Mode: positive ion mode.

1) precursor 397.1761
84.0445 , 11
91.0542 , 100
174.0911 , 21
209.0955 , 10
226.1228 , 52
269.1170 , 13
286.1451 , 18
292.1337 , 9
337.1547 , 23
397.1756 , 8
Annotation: Likely COC(=O)C(Cc1ccc(OCc2ccccc2)cc1)NC(=O)C1CCC(=O)N1 or a close isomer (C22H24N2O5, [M+H]+). Confidence 0.73. RT 4.6 min.
Assigned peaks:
397.1756 = precursor
337.1547 = C20H21N2O3+
292.1337 = C19H18NO2+
269.1170 = C17H17O3+
226.1228 = C15H16NO+
209.0955 = C15H13O+
174.0911 = C11H12NO+
91.0542 = C7H7+
84.0445 = C4H6NO+
Structure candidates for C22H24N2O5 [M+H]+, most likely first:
0.73 COC(=O)C(Cc1ccc(OCc2ccccc2)cc1)NC(=O)C1CCC(=O)N1
0.27 something else

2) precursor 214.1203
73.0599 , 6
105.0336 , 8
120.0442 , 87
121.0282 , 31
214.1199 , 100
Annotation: Likely N,N-Diethyl-2-phenylacetamide, CCN(CC)C(=O)Cc1ccccc1 (C12H17NO, [M+Na]+). Likely class: Benzene and substituted derivatives. Another ion of the same compound would help confirm this. Confidence 0.72. RT 4.6 min.
Assigned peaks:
214.1199 = precursor
120.0442 = C7H6NO+
105.0336 = C7H5O+

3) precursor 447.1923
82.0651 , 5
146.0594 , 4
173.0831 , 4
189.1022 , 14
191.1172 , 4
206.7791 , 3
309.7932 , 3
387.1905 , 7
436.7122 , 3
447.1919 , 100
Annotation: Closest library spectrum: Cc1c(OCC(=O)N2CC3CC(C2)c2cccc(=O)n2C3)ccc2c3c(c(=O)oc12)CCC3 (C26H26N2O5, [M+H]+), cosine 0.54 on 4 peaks; too weak to name it. Small ions: 82.0651 C5H8N+. RT 4.9 min.

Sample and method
Instrument: Q Exactive
Preparation in this study: Natural product library mixture, with and without UV exposure, analysed by LC-MS on a Q Exactive.
Study design: A mixture of natural products from an NIH library was exposed to UV light and compared with the unexposed mixture. Acetonitrile solvent blanks were run alongside. The aim is to track photochemical transformation of the compounds.
Run details: material: natural products mixture; treatment: UV light exposure
Dataset: NIH Natural products mixture exposed to UV light
Repository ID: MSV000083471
